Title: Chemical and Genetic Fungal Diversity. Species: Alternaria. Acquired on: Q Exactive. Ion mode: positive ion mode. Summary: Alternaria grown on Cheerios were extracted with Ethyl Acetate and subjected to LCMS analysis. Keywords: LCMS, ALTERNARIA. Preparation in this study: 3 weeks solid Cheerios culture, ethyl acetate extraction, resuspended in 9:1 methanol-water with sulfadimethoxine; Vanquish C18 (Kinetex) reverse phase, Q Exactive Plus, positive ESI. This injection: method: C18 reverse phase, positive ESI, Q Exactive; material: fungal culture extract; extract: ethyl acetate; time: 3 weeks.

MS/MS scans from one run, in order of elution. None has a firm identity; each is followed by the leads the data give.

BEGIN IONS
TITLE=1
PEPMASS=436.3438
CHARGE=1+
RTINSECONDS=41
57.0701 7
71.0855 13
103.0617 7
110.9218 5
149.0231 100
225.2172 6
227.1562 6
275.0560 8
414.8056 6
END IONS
[M+NH4]+ of C26H42O4; probably Diisononyl phthalate, CC(C)CCCCCCOC(=O)c1ccccc1C(=O)OCCCCCCC(C)C or a near isomer. Class: Benzene and substituted derivatives. Estimated probability 0.78.
Annotated peaks: m/z 57.0701 C4H9+; m/z 71.0855 C5H11+; m/z 149.0231 C8H5O3+
Candidates for C26H42O4 [M+NH4]+, with the chance of each: Diisononyl phthalate, CC(C)CCCCCCOC(=O)c1ccccc1C(=O)OCCCCCCC(C)C: 0.78; Bis(3,5,5-trimethylhexyl) phthalate, CC(CCOC(=O)c1ccccc1C(=O)OCCC(C)CC(C)(C)C)CC(C)(C)C: 0.06; Dinonyl phthalate, CCCCCCCCCOC(=O)c1ccccc1C(=O)OCCCCCCCCC: 0.04; none of these: 0.12

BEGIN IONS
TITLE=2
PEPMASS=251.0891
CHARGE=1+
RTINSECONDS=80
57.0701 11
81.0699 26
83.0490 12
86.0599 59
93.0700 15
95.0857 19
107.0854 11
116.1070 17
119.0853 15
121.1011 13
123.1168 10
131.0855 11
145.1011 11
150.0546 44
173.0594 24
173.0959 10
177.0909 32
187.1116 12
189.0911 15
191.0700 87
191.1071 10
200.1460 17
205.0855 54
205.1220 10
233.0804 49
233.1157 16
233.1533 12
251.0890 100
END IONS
Best ion formula, uncertain: C11H16NaO5+. Another ion of the same compound would help confirm this. Estimated probability 0.90.
Annotated peaks: m/z 57.0701 C4H9+; m/z 81.0699 C6H9+; m/z 83.0490 C5H7O+; m/z 93.0700 C7H9+; m/z 95.0857 C7H11+; m/z 107.0854 C8H11+; m/z 119.0853 C9H11+; m/z 123.1168 C9H15+; m/z 131.0855 C10H11+; m/z 173.0594 C11H9O2+; m/z 177.0909 C11H13O2+; m/z 191.0700 C11H11O3+; m/z 251.0890 C11H16NaO5+ (precursor)

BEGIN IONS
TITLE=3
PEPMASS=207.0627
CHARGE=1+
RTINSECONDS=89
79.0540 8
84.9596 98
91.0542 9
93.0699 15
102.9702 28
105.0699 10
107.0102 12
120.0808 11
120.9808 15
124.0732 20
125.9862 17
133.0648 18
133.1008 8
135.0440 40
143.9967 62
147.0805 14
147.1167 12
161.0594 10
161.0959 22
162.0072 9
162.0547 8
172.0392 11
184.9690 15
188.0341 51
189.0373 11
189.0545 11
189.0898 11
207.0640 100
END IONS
Low-mass fragments fit 105.0699 C8H9+, 93.0699 C7H9+, 91.0542 C7H7+, 79.0540 C6H7+.

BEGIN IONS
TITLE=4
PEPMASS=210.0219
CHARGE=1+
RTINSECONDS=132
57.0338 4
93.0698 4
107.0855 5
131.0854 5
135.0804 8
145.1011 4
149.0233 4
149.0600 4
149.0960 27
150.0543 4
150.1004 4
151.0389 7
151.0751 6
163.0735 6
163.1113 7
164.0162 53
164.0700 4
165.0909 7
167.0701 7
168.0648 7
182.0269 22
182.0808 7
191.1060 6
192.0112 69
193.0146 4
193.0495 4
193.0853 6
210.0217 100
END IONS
Likely formula C9H7NO3S ([M+H]+, ion C9H8NO3S+). Estimated probability 0.76.
Annotated peaks: m/z 57.0338 C3H5O+; m/z 149.0233 C8H5O3+; m/z 150.0543 C8H8NO2+; m/z 151.0389 C8H7O3+; m/z 164.0162 C8H6NOS+; m/z 182.0269 C8H8NO2S+; m/z 192.0112 C9H6NO2S+; m/z 210.0217 C9H8NO3S+ (precursor)

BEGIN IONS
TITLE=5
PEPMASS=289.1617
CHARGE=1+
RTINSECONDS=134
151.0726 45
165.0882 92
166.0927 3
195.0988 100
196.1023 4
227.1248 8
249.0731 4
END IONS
[M+H]+ of C10H20N6O4; best candidate, uncertain: COCN(CO)c1nc(N)nc(N(COC)COC)n1. Class: Organooxygen compounds. Estimated probability 0.50.
Annotated peaks: m/z 195.0988 C7H11N6O+; m/z 227.1248 C8H15N6O2+
Candidates for C10H20N6O4 [M+H]+, with the chance of each: COCN(CO)c1nc(N)nc(N(COC)COC)n1: 0.50; COCNc1nc(NCOC)nc(N(CO)COC)n1: 0.13; none of these: 0.37

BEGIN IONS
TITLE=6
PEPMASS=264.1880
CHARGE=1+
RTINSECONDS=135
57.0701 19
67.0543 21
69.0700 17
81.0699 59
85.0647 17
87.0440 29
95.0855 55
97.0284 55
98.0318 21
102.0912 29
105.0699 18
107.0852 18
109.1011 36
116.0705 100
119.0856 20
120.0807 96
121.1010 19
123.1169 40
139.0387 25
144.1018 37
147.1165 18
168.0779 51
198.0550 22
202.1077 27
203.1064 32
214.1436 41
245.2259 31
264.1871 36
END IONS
Low-mass fragments fit 57.0701 C4H9+.

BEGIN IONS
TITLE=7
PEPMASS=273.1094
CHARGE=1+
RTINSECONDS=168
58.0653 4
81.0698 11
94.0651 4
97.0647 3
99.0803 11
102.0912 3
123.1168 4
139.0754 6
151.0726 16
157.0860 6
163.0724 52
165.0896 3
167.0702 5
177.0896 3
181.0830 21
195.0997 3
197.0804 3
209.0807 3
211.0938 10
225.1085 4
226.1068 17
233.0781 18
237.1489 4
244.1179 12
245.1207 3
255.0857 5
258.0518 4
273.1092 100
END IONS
Best ion formula, uncertain: C14H18NaO4+. Estimated probability 0.81.
Annotated peaks: m/z 81.0698 C6H9+; m/z 97.0647 C6H9O+; m/z 99.0803 C6H11O+; m/z 123.1168 C9H15+; m/z 139.0754 C8H11O2+; m/z 151.0726 C7H12NaO2+; m/z 157.0860 C8H13O3+; m/z 163.0724 C8H12NaO2+; m/z 167.0702 C9H11O3+; m/z 181.0830 C8H14NaO3+; m/z 197.0804 C10H13O4+; m/z 209.0807 C11H13O4+; m/z 233.0781 C11H14NaO4+; m/z 273.1092 C14H18NaO4+ (precursor)

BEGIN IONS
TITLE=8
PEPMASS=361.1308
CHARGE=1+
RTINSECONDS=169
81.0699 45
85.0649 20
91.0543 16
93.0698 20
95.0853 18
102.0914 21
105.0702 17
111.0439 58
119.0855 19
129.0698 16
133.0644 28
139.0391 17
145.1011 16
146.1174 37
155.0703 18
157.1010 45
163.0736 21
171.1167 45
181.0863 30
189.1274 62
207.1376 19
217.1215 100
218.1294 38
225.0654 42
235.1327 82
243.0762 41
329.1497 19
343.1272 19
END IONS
Ranked ion formulas (unconfirmed): C18H22N2O4P+ (score 0.67, explains 96%); C19H22ClN2O3+ (score 0.12, explains 93%). Top candidate: [M+H]+ of C18H21N2O4P. Assuming C18H22N2O4P+: assigned ions: 189.1274 C13H17O+, 171.1167 C13H15+, 157.1010 C12H13+, 145.1011 C11H13+, 133.0644 C9H9O+, 129.0698 C10H9+, 119.0855 C9H11+, 105.0702 C8H9+, 102.0914 C5H12NO+, 95.0853 C7H11+, 93.0698 C7H9+, 91.0543 C7H7+, 85.0649 C5H9O+, 81.0699 C6H9+.

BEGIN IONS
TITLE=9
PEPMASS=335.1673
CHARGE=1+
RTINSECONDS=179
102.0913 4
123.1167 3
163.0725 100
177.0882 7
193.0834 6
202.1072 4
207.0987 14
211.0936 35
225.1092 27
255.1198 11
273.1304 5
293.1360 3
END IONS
Ranked ion formulas (unconfirmed): C13H28NaO8+ (score 0.14, explains 62%).

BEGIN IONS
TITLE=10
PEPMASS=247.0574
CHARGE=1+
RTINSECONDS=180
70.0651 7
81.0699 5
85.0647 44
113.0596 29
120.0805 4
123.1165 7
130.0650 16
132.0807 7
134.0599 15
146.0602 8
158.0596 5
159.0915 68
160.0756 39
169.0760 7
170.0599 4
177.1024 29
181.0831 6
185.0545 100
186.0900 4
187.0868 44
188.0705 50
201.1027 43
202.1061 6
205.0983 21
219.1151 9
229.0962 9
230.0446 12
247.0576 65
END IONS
Composition C11H12NaO5+; not identified further. Another ion of the same compound would help confirm this. Some main peaks are unassigned, so the spectrum may be mixed.

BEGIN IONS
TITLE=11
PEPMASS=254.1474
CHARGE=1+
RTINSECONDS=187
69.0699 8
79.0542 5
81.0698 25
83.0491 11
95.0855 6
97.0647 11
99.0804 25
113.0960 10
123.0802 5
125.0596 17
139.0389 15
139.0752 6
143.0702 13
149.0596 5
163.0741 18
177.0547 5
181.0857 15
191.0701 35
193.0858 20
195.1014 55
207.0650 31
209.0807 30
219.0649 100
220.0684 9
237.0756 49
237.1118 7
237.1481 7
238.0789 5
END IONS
Low-mass fragments fit 143.0702 C7H11O3+, 113.0960 C7H13O+, 99.0804 C6H11O+, 97.0647 C6H9O+, 95.0855 C7H11+, 83.0491 C5H7O+, 81.0698 C6H9+, 69.0699 C5H9+.

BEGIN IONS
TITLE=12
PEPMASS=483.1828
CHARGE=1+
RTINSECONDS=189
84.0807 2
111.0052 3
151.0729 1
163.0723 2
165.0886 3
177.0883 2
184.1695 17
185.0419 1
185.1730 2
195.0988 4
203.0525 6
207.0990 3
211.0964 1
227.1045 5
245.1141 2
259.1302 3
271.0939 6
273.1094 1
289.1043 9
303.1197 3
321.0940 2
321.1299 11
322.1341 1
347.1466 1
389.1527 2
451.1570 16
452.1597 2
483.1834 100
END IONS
Neutral losses: CH4O to 451.1570, C6H10O5 to 321.1299, C6H12O6 to 303.1197. Low-mass fragments fit 84.0807 C5H10N+.

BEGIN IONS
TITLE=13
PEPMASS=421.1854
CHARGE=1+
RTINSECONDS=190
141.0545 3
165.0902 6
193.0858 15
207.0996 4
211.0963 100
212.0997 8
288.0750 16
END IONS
Best ion formula, uncertain: C22H29O8+. Estimated probability 0.83.
Annotated peaks: m/z 165.0902 C10H13O2+; m/z 193.0858 C11H13O3+; m/z 211.0963 C11H15O4+

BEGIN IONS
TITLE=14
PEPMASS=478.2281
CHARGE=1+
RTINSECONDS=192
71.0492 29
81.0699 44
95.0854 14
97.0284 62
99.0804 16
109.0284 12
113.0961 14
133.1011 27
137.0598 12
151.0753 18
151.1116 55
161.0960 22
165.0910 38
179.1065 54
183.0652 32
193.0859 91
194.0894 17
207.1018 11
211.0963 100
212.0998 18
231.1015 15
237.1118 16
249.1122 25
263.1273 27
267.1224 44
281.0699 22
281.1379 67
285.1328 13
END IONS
Best ion formula, uncertain: C21H36NO11+. Estimated probability 0.83.
Annotated peaks: m/z 71.0492 C4H7O+; m/z 81.0699 C6H9+; m/z 95.0854 C7H11+; m/z 97.0284 C5H5O2+; m/z 99.0804 C6H11O+; m/z 109.0284 C6H5O2+; m/z 113.0961 C7H13O+; m/z 133.1011 C10H13+; m/z 137.0598 C8H9O2+; m/z 151.0753 C9H11O2+; m/z 151.1116 C10H15O+; m/z 161.0960 C11H13O+; m/z 165.0910 C10H13O2+; m/z 179.1065 C11H15O2+; m/z 183.0652 C9H11O4+; m/z 193.0859 C11H13O3+; m/z 207.1018 C12H15O3+; m/z 211.0963 C11H15O4+; m/z 231.1015 C14H15O3+; m/z 237.1118 C13H17O4+; m/z 249.1122 C14H17O4+; m/z 267.1224 C14H19O5+; m/z 281.1379 C15H21O5+; m/z 285.1328 C14H21O6+

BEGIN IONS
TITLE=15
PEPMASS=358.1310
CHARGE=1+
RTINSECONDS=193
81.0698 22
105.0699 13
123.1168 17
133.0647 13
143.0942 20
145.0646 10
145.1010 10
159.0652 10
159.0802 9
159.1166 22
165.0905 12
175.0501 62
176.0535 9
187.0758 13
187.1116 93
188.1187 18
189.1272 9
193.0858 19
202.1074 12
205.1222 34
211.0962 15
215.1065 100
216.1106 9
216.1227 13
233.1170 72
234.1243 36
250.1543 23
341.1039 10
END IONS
Neutral losses: NH3 to 341.1039. Low-mass fragments fit 159.1166 C12H15+, 159.0652 C7H11O4+, 145.1010 C11H13+, 123.1168 C9H15+, 105.0699 C8H9+, 81.0698 C6H9+. Ranked ion formulas (unconfirmed): C16H24NO6S+ (score 0.30, explains 84%).

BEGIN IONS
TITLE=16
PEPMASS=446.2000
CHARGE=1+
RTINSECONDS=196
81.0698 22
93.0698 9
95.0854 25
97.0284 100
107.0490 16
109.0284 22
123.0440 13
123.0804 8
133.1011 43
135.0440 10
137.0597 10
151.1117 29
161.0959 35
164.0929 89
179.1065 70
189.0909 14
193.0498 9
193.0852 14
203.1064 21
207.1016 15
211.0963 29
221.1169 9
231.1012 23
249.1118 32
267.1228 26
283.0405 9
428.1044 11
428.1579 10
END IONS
Best ion formula, uncertain: C20H32NO10+. Another ion of the same compound would help confirm this. Estimated probability 0.62.
Annotated peaks: m/z 81.0698 C6H9+; m/z 93.0698 C7H9+; m/z 95.0854 C7H11+; m/z 97.0284 C5H5O2+; m/z 107.0490 C7H7O+; m/z 109.0284 C6H5O2+; m/z 123.0440 C7H7O2+; m/z 123.0804 C8H11O+; m/z 133.1011 C10H13+; m/z 135.0440 C8H7O2+; m/z 137.0597 C8H9O2+; m/z 151.1117 C10H15O+; m/z 161.0959 C11H13O+; m/z 179.1065 C11H15O2+; m/z 189.0909 C12H13O2+; m/z 193.0498 C10H9O4+; m/z 193.0852 C11H13O3+; m/z 203.1064 C13H15O2+; m/z 207.1016 C12H15O3+; m/z 211.0963 C11H15O4+; m/z 221.1169 C13H17O3+; m/z 231.1012 C14H15O3+; m/z 249.1118 C14H17O4+; m/z 267.1228 C14H19O5+

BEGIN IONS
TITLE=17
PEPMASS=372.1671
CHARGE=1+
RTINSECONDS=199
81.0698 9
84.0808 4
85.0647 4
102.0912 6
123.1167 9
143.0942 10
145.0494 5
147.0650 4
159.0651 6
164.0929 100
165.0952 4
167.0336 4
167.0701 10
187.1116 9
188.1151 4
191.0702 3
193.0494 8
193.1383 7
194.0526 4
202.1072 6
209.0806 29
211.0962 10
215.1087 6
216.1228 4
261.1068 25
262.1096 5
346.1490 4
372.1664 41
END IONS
Low-mass fragments fit 164.0929 C7H10N5+, 159.0651 C7H11O4+, 145.0494 C6H9O4+, 123.1167 C9H15+, 102.0912 C5H12NO+, 81.0698 C6H9+.

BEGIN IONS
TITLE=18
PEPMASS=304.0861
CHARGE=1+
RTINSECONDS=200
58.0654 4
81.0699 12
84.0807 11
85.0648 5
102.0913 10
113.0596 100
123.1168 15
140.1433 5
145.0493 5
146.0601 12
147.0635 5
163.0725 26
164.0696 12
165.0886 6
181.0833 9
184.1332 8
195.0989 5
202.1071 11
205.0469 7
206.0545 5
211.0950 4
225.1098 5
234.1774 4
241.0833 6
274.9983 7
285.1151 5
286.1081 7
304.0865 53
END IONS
Best ion formula, uncertain: C14H20Cl2NO2+. Estimated probability 0.68.
Annotated peaks: m/z 58.0654 C3H8N+; m/z 81.0699 C6H9+; m/z 84.0807 C5H10N+; m/z 85.0648 C5H9O+; m/z 102.0913 C5H12NO+; m/z 113.0596 C6H9O2+; m/z 123.1168 C9H15+; m/z 140.1433 C9H18N+; m/z 146.0601 C9H8NO+; m/z 164.0696 C9H10NO2+; m/z 184.1332 C10H18NO2+; m/z 304.0865 C14H20Cl2NO2+ (precursor)

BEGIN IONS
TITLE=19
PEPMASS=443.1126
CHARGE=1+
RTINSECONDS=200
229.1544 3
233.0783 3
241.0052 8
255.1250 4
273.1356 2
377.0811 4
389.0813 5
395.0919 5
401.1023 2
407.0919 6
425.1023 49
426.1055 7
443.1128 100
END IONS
Neutral losses: H2O to 425.1023, 2 H2O to 407.0919, 3 H2O to 389.0813. Ranked ion formulas (unconfirmed): C20H25Cl2N2O5+ (score 0.24, explains 84%); C24H21ClN2NaO3+ (score 0.16, explains 88%).
